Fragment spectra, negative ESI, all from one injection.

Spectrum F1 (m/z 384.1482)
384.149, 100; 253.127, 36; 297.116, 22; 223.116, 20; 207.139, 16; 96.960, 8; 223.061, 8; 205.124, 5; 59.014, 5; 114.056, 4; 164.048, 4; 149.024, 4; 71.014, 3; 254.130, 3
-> Low-mass fragments fit 114.056 C5H8NO2-, 71.014 C3H3O2-, 59.014 C2H3O2-. Energy setting: 27.5.

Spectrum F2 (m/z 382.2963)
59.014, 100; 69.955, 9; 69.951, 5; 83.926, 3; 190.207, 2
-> Ion C22H40NO4-, likely [M-H]- of C22H41NO4; structure open. Confidence 0.80. Energy setting: 27.5.
Peak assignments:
m/z 59.014 C2H3O2-

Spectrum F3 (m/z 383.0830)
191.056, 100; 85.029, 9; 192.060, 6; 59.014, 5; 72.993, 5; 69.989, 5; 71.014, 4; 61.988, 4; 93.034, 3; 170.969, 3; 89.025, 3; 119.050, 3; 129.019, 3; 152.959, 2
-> Best ion formula, uncertain: C13H19O13-. Confidence 0.65. Energy setting: 27.5.
Peak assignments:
m/z 59.014 C2H3O2-
m/z 72.993 C2HO3-
m/z 85.029 C4H5O2-
m/z 191.056 C7H11O6-

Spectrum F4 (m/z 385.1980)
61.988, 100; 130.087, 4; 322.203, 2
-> Best ion formula, uncertain: C18H29N2O7-. Confidence 0.53. Energy setting: 27.5.

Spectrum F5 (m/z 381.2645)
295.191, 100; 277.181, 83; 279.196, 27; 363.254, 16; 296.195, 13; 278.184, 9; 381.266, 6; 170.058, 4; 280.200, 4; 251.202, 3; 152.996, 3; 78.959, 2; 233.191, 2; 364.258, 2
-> Ion C22H37O5-, likely [M-H]- of C22H38O5; structure open. Energy setting: 27.5.

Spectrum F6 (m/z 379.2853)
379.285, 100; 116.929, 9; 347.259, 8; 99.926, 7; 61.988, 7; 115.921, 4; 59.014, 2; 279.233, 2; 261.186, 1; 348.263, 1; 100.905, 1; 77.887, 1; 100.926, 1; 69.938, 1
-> Best ion formula, uncertain: C23H39O4-. Energy setting: 27.5.

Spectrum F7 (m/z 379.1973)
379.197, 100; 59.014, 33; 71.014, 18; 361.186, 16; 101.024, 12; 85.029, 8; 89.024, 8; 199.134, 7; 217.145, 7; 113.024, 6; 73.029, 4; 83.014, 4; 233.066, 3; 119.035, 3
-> Ion C17H31O9-, likely [M-H]- of C17H32O9; structure open. Confidence 0.80. Energy setting: 27.5.
Peak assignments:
m/z 59.014 C2H3O2-
m/z 71.014 C3H3O2-
m/z 73.029 C3H5O2-
m/z 83.014 C4H3O2-
m/z 85.029 C4H5O2-
m/z 89.024 C3H5O3-
m/z 101.024 C4H5O3-
m/z 113.024 C5H5O3-
m/z 119.035 C4H7O4-
m/z 199.134 C11H19O3-
m/z 217.145 C11H21O4-
m/z 379.197 C17H31O9- precursor
Candidates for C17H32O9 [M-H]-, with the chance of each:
CC(CCCCCCC(O)CC(=O)O)OC1OC(CO)C(O)C(O)C1O (in silico): 6%
O=C(O)CC(O)CCCCCCCCOC1OC(CO)C(O)C(O)C1O (in silico): 4%
something else: 90%

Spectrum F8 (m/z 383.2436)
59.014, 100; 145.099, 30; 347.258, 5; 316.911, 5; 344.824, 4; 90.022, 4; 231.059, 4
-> Best ion formula, uncertain: C21H35O6-. Confidence 0.87. Energy setting: 27.5.
Peak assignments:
m/z 59.014 C2H3O2-

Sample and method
Organism listed for the study: Lycium chinense
Acquired on: Q Exactive
Title: Reference metabolome of Lycium chinense, several tissues, redundant spectra removed
